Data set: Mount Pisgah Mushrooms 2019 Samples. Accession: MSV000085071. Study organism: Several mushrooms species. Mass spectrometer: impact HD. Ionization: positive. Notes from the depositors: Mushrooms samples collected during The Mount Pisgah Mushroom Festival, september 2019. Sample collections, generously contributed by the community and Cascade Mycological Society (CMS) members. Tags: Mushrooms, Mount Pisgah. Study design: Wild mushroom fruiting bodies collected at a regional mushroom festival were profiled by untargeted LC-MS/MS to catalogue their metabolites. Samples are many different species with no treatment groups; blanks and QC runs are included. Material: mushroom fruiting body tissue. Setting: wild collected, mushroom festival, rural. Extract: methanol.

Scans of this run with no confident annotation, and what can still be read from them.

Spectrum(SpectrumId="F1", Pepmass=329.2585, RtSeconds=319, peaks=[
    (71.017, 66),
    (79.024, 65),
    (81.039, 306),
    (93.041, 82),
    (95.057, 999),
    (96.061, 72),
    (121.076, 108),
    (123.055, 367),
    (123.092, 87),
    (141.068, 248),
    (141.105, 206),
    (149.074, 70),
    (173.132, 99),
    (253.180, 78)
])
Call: Tentative composition C21H33N2O+. This scan alone may not settle the call. Some main peaks are unassigned, so the spectrum may be mixed.

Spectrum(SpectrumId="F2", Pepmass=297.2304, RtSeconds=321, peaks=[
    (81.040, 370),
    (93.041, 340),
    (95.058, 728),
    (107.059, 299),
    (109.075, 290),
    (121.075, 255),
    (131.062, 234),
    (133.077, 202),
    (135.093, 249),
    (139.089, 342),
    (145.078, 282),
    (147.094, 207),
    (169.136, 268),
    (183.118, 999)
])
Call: By mass alone: 121.075 C7H9N2+.

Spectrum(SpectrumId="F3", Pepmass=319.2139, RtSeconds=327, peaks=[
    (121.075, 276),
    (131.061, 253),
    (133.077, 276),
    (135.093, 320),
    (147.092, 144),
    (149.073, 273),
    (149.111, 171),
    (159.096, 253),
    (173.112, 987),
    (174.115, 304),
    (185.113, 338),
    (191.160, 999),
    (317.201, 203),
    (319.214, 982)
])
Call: No annotation.

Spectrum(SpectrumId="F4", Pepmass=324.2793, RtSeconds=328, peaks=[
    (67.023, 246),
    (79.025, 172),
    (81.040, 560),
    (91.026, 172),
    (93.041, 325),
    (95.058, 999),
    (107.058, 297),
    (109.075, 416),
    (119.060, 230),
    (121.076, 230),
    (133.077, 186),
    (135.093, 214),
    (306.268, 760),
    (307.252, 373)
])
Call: Mass differences fit NH3 to 307.252, H2O to 306.268. By mass alone: 121.076 C7H9N2+, 119.060 C7H7N2+.

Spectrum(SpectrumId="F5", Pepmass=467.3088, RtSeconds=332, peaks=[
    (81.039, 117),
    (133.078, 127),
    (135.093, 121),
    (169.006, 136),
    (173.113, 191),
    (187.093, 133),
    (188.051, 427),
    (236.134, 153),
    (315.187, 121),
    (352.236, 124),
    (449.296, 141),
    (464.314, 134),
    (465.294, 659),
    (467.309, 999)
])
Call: Mass differences fit H2O to 449.296.

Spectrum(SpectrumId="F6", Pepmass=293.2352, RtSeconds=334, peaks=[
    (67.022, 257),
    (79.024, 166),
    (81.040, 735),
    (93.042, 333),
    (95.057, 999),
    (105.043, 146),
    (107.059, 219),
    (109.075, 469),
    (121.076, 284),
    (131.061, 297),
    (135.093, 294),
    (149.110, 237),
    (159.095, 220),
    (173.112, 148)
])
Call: Unassigned.

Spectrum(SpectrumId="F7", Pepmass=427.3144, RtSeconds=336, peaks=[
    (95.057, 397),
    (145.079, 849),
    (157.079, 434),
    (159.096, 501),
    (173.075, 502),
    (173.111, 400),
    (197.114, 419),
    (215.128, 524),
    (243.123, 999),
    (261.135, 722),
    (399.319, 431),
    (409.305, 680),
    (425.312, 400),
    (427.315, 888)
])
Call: Mass differences fit CO to 399.319.

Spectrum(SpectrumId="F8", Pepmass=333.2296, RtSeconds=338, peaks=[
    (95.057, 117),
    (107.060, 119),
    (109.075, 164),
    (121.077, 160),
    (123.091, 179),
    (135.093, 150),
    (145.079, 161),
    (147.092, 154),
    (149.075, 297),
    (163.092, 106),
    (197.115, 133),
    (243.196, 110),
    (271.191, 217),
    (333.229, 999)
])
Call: By mass alone: 147.092 C9H11N2+, 123.091 C7H11N2+, 109.075 C6H9N2+, 107.060 C6H7N2+.

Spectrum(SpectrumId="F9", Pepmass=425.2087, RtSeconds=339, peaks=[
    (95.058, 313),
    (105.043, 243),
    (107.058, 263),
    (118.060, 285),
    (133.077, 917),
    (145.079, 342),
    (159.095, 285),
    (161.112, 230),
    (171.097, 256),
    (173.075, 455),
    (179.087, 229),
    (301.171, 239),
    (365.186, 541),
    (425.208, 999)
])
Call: Mass differences fit C2H4O2 to 365.186.

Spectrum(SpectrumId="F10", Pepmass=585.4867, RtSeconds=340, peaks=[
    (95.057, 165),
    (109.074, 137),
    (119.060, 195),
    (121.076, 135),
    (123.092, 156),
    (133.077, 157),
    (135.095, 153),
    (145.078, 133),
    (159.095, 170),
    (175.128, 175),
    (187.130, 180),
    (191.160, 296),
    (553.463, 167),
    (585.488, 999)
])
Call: By mass alone: 133.077 C8H9N2+, 123.092 C7H11N2+, 121.076 C7H9N2+, 119.060 C7H7N2+.

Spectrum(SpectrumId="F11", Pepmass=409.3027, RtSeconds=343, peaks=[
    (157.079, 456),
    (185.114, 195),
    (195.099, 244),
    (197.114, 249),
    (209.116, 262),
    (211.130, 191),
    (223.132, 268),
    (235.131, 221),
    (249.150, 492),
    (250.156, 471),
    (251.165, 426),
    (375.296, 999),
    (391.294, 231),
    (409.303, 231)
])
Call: Unassigned.

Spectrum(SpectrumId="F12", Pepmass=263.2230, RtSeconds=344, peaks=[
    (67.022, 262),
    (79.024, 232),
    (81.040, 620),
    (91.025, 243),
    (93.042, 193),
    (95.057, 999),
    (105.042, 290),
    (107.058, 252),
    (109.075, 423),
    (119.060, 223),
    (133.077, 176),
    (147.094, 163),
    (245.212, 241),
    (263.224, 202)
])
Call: Tentative composition C14H31O4+. May be an in-source fragment. Some main peaks are unassigned, so the spectrum may be mixed.

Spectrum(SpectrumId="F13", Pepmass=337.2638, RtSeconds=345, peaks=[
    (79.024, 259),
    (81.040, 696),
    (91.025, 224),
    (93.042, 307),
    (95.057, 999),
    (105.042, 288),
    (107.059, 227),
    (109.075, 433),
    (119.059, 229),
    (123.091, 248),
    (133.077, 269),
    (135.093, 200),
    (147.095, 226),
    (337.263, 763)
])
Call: By mass alone: 123.091 C7H11N2+.

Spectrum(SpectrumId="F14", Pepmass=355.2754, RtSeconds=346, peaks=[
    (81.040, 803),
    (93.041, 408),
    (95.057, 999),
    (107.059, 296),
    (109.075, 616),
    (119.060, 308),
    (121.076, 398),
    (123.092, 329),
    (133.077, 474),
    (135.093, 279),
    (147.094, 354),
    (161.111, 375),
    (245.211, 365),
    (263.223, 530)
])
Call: By mass alone: 123.092 C7H11N2+, 121.076 C7H9N2+, 119.060 C7H7N2+.

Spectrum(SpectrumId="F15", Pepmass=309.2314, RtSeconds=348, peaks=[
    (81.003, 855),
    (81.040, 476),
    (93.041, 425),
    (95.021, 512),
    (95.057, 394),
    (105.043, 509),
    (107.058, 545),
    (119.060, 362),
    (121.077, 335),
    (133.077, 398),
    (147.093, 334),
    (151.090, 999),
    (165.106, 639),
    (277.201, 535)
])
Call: By mass alone: 119.060 C7H7N2+.
